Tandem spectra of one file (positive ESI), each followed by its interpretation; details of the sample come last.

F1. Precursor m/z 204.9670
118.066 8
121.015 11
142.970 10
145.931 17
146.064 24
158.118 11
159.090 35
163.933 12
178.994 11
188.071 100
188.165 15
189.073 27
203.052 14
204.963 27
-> No confident formula. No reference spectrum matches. Retention 0.8 min.

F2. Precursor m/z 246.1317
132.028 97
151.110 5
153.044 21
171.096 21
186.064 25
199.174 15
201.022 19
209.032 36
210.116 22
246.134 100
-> Best ion formula, uncertain: C11H20NO5+. This scan alone may not settle the call. Retention 2.1 min.

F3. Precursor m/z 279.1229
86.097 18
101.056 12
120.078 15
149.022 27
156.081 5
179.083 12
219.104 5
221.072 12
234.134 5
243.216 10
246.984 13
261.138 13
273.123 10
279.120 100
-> Fragments with one fitting formula: 156.081 C11H10N+, 86.097 C5H12N+. Possible markers: 86.097 (leucine or isoleucine immonium). No confident formula. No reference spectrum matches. Retention 2.4 min.

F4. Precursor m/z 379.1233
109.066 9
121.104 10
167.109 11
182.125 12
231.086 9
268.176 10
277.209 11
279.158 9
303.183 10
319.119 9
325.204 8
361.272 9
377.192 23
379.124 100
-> Fragments with one fitting formula: 109.066 C7H9O+. No confident formula. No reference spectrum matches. Retention 3.9 min.

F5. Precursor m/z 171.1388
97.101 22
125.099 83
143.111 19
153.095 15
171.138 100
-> Best ion formula, uncertain: C10H19O2+. Retention 4.3 min.

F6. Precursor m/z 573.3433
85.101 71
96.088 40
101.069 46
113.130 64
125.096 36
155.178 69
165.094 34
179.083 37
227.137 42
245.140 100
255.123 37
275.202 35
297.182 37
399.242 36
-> Fragments with one fitting formula: 155.178 C11H23+, 85.101 C6H13+. No confident formula. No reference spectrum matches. Retention 5.1 min.

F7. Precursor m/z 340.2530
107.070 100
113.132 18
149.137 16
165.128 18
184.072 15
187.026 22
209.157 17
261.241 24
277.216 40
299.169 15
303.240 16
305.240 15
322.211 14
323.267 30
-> Fragments with one fitting formula: 113.132 C8H17+, 107.070 C4H11O3+. No confident formula. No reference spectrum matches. Retention 5.1 min.

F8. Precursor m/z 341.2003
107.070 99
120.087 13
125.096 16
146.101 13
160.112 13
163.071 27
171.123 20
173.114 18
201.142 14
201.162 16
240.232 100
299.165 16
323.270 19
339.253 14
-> Best ion formula, uncertain: C15H33O6S+. This scan alone may not settle the call. Much of the strong signal is not assigned to this ion. Retention 5.2 min.

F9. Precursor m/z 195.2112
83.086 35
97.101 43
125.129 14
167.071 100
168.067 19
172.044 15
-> Fragments with one fitting formula: 97.101 C7H13+, 83.086 C6H11+. No confident formula. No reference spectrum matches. Retention 5.2 min.

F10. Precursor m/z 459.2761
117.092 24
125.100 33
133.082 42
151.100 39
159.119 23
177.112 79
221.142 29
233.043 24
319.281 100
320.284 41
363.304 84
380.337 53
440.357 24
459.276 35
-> Fragments with one fitting formula: 117.092 C6H13O2+. No confident formula. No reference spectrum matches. Retention 5.8 min.

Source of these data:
Species: Homo sapiens
Acquired on: maXis
Preparation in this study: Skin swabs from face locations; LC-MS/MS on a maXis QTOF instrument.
Time: day 14, 24 hours after use
Material: facial skin swab
Treatment: Colgate facial cleanser
Project: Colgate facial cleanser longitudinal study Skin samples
Tags: Facial cleanser, skin, temporal
